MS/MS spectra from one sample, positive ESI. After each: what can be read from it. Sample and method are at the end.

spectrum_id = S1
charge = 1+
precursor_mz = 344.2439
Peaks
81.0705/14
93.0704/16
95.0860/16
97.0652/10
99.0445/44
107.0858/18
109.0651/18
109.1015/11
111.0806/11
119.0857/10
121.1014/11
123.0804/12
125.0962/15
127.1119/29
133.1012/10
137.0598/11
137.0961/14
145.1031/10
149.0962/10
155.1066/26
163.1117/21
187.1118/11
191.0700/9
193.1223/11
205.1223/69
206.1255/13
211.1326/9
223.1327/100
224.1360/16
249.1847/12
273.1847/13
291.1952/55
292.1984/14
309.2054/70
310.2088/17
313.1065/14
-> Fragment formulas: 309.2054 C18H29O4+, 291.1952 C18H27O3+, 163.1117 C11H15O+, 155.1066 C9H15O2+, 127.1119 C8H15O+, 99.0445 C5H7O2+. C18H34NO5+; most likely C18H30O5 as [M+NH4]+. No structure assigned. Retention 3.7 min.

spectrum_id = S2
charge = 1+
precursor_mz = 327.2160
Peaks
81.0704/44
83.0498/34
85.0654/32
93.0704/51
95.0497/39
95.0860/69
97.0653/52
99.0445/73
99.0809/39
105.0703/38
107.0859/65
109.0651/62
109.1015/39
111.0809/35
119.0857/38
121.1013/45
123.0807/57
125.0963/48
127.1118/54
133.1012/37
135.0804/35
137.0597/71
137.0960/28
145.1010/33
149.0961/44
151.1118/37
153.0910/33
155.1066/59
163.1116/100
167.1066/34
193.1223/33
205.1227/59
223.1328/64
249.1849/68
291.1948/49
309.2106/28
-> Mass differences fit 2 H2O to 291.1948. Fragments: 163.1116 C11H15O+, 99.0445 C5H7O2+. C18H31O5+; most likely C18H30O5 as [M+H]+. No structure assigned. Retention 3.6 min.

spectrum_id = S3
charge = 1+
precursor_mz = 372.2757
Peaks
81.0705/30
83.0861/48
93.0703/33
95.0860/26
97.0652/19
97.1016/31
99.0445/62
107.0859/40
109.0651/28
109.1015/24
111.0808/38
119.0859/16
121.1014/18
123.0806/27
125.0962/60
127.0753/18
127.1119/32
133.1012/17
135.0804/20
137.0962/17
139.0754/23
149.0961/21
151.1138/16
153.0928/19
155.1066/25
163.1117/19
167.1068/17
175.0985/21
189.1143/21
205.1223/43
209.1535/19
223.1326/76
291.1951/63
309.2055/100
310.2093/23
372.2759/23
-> Ion formula probably C20H38NO5+. A better scan would help confirm this. Retention 3.7 min.

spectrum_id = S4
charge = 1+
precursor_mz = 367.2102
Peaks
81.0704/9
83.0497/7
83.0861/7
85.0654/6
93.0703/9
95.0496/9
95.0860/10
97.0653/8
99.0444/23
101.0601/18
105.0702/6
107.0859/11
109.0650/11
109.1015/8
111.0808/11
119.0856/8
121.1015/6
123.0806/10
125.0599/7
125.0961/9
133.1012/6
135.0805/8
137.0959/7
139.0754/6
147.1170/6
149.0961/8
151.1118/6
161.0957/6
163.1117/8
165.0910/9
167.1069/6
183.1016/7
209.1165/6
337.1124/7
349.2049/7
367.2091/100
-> Small ions: 107.0859 C8H11+, 101.0601 C5H9O2+, 99.0444 C5H7O2+. Candidate ion formulas, none certain: C20H31O6+ (score 0.37, explains 96%). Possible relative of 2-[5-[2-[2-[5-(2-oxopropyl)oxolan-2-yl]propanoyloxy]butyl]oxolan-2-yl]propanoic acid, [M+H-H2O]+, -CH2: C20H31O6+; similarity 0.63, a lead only. Retention 3.6 min.

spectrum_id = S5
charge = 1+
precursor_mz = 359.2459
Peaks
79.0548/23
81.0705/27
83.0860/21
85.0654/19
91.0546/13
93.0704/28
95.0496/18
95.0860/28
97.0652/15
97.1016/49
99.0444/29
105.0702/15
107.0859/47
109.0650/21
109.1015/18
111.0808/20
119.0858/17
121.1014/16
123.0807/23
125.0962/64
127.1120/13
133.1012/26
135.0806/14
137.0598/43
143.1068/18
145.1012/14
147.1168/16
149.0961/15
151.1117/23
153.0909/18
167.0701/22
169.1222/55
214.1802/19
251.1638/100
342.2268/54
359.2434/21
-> Small ions: 125.0962 C8H13O+, 107.0859 C8H11+, 97.1016 C7H13+. Retention 3.7 min.

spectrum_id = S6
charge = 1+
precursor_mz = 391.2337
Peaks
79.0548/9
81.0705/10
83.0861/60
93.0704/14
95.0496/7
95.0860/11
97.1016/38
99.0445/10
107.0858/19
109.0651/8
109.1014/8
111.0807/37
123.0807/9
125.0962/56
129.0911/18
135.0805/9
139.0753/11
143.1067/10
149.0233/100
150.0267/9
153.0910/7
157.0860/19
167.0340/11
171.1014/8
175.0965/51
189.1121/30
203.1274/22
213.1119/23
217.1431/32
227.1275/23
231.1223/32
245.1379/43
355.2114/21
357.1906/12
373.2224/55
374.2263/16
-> Mass differences fit H2O to 373.2224. Fragments: 373.2224 C19H33O7+, 245.1379 C12H21O5+, 175.0965 C8H15O4+, 149.0233 C8H5O3+, 125.0962 C8H13O+, 83.0861 C6H11+. Ion formula probably C19H35O8+. Retention 3.6 min.

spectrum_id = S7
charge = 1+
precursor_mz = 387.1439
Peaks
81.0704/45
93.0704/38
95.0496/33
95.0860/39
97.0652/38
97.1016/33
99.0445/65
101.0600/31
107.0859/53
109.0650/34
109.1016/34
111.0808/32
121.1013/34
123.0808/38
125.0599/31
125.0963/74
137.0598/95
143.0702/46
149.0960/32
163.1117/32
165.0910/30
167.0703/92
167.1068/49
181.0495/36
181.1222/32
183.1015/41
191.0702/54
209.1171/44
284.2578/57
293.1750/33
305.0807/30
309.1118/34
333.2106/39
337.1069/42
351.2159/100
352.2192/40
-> Small ions: 125.0963 C8H13O+, 107.0859 C8H11+, 99.0445 C5H7O2+. Retention 3.6 min.

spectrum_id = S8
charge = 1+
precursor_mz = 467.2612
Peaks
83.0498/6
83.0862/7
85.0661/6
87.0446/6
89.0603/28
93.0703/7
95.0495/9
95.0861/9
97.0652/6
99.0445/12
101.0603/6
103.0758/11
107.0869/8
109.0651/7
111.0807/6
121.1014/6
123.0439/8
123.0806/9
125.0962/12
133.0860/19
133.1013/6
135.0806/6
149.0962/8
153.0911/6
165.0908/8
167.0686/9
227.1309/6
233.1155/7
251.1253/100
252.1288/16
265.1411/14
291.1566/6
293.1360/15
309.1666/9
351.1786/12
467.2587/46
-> Ion formula probably C23H40NaO8+. This spectrum alone may not be enough to confirm it. Retention 3.6 min.

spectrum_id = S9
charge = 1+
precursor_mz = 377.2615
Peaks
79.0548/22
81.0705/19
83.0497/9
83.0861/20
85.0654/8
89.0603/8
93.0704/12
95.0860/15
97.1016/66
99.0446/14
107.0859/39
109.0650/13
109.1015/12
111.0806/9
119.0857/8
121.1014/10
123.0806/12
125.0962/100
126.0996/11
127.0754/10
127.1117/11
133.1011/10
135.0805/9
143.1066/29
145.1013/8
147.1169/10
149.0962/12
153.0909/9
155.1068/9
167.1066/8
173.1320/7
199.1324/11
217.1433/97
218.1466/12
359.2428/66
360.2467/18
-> Small ions: 125.0962 C8H13O+, 107.0859 C8H11+, 97.1016 C7H13+. Retention 3.6 min.

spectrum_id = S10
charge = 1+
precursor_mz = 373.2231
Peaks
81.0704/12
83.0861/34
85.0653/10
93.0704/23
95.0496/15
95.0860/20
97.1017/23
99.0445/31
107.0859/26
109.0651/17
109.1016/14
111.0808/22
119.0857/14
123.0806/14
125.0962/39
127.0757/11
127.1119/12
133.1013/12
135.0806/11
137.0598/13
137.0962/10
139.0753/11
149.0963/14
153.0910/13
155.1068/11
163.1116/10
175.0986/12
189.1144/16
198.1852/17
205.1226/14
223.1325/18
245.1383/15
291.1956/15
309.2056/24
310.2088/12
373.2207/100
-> Small ions: 125.0962 C8H13O+, 99.0445 C5H7O2+, 83.0861 C6H11+. Candidate ion formulas, none certain: C19H33O7+ (score 0.46, explains 91%); C20H29N4O3+ (score 0.36, explains 96%). Retention 3.6 min.

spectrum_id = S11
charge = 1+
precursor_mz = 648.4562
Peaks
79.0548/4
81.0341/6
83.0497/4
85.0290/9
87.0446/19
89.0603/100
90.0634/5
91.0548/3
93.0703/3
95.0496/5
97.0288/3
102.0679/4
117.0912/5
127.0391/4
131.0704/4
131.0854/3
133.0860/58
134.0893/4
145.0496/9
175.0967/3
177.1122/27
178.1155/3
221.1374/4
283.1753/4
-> Ion formula probably C30H66NO13+. A better scan would help confirm this. Retention 3.6 min.

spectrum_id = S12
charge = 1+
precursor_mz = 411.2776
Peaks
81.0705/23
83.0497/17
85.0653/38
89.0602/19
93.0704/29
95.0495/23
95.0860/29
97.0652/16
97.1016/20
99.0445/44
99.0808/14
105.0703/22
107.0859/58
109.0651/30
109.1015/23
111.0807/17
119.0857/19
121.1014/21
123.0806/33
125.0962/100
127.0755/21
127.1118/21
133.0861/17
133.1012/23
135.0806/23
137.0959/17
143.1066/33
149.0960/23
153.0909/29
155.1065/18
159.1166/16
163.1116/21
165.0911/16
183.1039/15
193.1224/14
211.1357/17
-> Small ions: 125.0962 C8H13O+, 107.0859 C8H11+, 99.0445 C5H7O2+. Retention 3.6 min.

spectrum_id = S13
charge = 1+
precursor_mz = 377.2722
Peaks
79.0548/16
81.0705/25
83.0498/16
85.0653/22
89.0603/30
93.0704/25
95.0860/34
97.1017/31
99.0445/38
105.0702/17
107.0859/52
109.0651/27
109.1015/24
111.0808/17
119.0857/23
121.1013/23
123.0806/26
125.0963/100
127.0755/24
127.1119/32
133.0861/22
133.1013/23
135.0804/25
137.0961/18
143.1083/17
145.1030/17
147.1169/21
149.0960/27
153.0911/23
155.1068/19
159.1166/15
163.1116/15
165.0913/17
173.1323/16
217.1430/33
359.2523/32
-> Small ions: 125.0963 C8H13O+, 107.0859 C8H11+, 99.0445 C5H7O2+. Candidate ion formulas, none certain: C20H41O4S+ (score 0.85, explains 95%). The first would be C20H40O4S as [M+H]+. Retention 3.7 min.

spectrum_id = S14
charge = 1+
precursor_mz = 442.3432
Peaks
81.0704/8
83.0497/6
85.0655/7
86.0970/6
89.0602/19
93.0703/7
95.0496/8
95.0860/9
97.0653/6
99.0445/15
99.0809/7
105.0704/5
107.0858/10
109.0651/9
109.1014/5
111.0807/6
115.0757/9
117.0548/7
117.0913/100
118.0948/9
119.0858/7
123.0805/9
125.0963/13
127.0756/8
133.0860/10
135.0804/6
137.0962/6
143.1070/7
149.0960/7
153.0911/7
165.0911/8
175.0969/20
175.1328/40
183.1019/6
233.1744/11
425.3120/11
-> Small ions: 117.0913 C6H13O2+, 99.0445 C5H7O2+, 89.0602 C4H9O2+. Often a marker: 89.0602 (polyethylene glycol unit); isomers are possible. Retention 3.6 min.

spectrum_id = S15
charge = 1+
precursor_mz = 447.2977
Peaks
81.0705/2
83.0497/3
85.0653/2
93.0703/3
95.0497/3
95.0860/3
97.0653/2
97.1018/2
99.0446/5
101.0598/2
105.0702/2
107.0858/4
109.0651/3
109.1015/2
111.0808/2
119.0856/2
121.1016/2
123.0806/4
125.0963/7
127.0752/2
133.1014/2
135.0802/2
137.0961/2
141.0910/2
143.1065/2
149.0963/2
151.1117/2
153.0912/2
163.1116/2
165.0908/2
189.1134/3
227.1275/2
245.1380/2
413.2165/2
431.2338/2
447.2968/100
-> Small ions: 125.0963 C8H13O+, 123.0806 C8H11O+, 99.0446 C5H7O2+. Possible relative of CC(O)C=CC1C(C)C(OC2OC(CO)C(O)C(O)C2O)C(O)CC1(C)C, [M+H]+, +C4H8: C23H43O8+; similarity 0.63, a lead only. Retention 3.6 min.

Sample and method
Listed for the study as a whole: Homo sapiens, environmental samples
Acquired on: Orbitrap (Q-Exactive)
Study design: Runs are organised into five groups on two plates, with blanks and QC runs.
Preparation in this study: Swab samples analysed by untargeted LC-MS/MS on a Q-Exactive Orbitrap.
Material: swab
